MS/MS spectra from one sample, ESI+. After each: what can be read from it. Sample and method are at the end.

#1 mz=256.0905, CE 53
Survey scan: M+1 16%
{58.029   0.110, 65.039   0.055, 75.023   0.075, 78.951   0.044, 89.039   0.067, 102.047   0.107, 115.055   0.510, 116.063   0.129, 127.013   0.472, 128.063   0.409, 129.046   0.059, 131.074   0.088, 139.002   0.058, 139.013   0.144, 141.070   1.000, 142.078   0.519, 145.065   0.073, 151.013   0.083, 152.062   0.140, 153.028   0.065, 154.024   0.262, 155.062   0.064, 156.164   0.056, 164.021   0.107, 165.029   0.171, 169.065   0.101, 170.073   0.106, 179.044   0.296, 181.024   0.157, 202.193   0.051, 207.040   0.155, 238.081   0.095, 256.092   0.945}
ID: Best ion formula, uncertain: C13H17ClNO2+. The selected precursor is its M+2 isotope peak. It comes off at 135 s.

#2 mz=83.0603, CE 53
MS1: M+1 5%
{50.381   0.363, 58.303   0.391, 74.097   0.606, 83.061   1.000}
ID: Best ion formula, uncertain: C4H7N2+. A better scan would help confirm this. It comes off at 139 s.

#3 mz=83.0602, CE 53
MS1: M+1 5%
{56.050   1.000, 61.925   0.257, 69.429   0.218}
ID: Ion C4H7N2+, likely [M+H]+ of C4H6N2; structure open. A better scan would help confirm this. It comes off at 139 s.
Ranked candidates for C4H6N2 [M+H]+: Fomepizole, Cc1cn[nH]c1 (0.37); 1-Methylimidazole, Cn1ccnc1 (0.11); 4-methylimidazole, Cc1cnc[nH]1 (0.05); none of these (0.47)
Fragment ions: m/z 56.050 C3H6N+

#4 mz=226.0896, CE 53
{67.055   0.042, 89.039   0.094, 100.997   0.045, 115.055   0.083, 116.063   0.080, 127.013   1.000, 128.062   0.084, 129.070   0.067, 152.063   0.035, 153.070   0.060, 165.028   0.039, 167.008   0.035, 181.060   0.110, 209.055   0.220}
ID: Formula: undetermined. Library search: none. The spectrum may be mixed. It comes off at 136 s.

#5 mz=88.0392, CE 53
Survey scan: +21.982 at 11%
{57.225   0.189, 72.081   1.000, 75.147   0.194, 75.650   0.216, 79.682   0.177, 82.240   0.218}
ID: The ion is C3H6NO2+. A better scan would help confirm this. Much of the strong signal is not assigned to this ion. It comes off at 136 s.

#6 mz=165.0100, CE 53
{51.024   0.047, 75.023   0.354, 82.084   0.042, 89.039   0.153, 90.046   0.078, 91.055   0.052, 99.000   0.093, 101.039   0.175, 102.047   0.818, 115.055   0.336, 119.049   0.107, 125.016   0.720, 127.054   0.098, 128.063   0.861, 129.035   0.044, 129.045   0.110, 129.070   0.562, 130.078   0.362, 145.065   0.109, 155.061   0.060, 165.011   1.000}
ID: Formula: undetermined. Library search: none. The spectrum may be mixed. It comes off at 136 s.

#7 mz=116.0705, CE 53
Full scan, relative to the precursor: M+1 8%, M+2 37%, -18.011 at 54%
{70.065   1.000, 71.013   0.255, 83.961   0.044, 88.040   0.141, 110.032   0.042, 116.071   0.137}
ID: Ion C5H10NO2+, likely [M+H]+ of C5H9NO2; structure open. It comes off at 136 s.
Ranked candidates for C5H9NO2 [M+H]+: Proline, O=C(O)C1CCCN1 (0.41); none of these (0.59)
Fragment ions: m/z 116.071 C5H10NO2+ precursor; m/z 88.040 C3H6NO2+; m/z 71.013 C3H3O2+; m/z 70.065 C4H8N+

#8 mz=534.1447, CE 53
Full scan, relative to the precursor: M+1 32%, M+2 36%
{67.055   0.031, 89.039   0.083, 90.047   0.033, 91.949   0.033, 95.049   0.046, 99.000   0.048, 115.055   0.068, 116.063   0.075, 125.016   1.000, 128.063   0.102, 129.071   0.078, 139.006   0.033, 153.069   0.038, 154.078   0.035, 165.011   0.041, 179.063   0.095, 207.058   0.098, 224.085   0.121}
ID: Formula: undetermined. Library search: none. It comes off at 133 s.

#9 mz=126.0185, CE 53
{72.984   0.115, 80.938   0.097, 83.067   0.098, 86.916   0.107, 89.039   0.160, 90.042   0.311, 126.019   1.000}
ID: The ion is C7H6Cl+. The selected precursor is its M+1 isotope peak. It comes off at 136 s.

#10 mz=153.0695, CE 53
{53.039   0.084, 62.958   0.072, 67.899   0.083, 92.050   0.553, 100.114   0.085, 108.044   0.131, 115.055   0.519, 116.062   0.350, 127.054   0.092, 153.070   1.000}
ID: Best ion formula, uncertain: C12H9+. The spectrum may be mixed. It comes off at 133 s.

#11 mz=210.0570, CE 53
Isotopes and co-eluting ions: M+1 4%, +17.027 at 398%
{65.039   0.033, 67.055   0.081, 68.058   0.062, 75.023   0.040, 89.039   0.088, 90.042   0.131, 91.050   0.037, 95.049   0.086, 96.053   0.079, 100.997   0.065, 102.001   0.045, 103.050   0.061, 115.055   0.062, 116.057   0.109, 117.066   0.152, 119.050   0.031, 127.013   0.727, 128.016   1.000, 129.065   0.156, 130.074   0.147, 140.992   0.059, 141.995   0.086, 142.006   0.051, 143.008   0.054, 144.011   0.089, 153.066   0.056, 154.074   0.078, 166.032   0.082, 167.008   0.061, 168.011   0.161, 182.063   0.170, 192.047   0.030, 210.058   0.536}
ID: Likely iron adduct ion: FeC9H16NO+. It comes off at 132 s.

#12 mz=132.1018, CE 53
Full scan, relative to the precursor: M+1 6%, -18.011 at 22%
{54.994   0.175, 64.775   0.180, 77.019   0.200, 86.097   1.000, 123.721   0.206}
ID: Ion C6H14NO2+, likely [M+H]+ of C6H13NO2; structure open. It comes off at 136 s.
Ranked candidates for C6H13NO2 [M+H]+: Isoleucine, CCC(C)C(N)C(=O)O (0.27); Leucine, CC(C)CC(N)C(=O)O (0.05); none of these (0.68)
Fragment ions: m/z 86.097 C5H12N+

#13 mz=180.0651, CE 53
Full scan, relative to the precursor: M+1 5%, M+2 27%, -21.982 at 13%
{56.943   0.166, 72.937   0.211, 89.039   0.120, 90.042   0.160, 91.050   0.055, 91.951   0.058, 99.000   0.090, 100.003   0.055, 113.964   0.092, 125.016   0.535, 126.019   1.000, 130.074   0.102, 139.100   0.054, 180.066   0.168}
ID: The ion is C11H12Cl+. The selected precursor is its M+1 isotope peak. It comes off at 139 s.

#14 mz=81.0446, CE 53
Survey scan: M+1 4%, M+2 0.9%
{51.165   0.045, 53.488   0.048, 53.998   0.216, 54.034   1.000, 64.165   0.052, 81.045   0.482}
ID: Ion C4H5N2+, likely [M+H]+ of C4H4N2; structure open. It comes off at 139 s.
Ranked candidates for C4H4N2 [M+H]+: Pyrimidine, c1cncnc1 (0.29); Pyridazine, c1ccnnc1 (0.07); Pyrazine, c1cnccn1 (0.07); none of these (0.57)
Fragment ions: m/z 81.045 C4H5N2+ precursor; m/z 54.034 C3H4N+

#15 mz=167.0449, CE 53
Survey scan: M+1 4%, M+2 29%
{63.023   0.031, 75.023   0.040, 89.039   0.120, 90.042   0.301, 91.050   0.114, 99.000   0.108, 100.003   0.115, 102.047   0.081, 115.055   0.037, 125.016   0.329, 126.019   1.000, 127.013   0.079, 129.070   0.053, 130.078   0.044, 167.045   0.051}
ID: The ion is C9H9ClN+. The selected precursor is its M+1 isotope peak. It comes off at 132 s.

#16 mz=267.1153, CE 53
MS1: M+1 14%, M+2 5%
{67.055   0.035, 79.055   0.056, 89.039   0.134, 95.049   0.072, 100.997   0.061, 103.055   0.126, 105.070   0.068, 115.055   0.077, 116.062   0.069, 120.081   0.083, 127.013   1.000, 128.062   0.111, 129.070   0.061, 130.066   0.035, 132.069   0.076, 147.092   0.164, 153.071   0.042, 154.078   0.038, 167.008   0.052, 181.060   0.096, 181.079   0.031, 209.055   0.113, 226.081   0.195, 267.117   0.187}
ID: Formula: undetermined. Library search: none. It comes off at 139 s.

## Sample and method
Source: Rattus norvegicus
Mass spectrometer: Thermo Q Exactive Orbitrap
Treatment: fluoxetine
Health: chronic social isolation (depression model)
Time: 3 weeks treatment
Material: serum
Dose: 15 mg/kg/day
This injection: group: Chronic social isolation
Dataset: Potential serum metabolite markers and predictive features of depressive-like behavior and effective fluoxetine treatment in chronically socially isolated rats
